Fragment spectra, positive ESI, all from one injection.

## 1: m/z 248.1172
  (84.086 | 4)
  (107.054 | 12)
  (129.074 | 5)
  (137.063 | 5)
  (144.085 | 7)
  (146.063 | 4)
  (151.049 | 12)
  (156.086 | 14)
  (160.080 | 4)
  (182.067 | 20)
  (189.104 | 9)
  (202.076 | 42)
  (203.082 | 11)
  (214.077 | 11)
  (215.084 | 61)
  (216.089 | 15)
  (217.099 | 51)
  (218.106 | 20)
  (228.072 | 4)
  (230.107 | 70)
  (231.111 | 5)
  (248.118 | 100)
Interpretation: Neutral losses: H2O to 230.107, CH2O to 218.106, C2H6O to 202.076. Candidate ion formulas, none certain: C10H19ClN3O2+ (52% of fragment height). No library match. Observed at 2.5 min.

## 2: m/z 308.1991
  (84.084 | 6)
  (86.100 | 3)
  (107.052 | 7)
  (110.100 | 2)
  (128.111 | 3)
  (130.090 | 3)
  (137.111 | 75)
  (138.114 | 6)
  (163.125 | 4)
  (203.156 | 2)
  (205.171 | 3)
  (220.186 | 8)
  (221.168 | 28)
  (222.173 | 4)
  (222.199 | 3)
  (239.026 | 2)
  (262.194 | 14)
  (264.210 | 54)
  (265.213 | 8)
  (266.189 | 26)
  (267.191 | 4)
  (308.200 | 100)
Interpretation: Tentative composition C16H26N3O3+. A better scan would help confirm this. Observed at 2.5 min.

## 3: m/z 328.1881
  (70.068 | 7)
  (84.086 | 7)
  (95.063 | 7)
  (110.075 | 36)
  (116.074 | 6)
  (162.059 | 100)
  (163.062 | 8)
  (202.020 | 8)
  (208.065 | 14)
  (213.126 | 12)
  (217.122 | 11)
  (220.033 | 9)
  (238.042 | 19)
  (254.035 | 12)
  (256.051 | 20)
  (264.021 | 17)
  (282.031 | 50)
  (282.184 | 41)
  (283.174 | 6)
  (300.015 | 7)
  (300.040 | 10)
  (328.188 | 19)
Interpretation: The ion is C15H26N3O5+. A better scan would help confirm this. Much of the strong signal is not assigned to this ion. Observed at 2.6 min.

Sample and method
Source: Mus musculus
Acquired on: impact
Study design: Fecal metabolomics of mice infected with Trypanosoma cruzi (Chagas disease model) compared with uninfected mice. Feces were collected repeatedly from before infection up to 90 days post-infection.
Run details: latitude and longitude as deposited: 32.84 N, 117.26 W; extract: 50% methanol; method: LC-MS C18 positive ESI, maXis Impact; treatment: Trypanosoma cruzi infection (CL+Luc); material: feces; infection phase: post; time: day 21 post-infection; health: Chagas disease (infected)
Tags: Chagas, fecal, Trypanosoma cruzi
Accession: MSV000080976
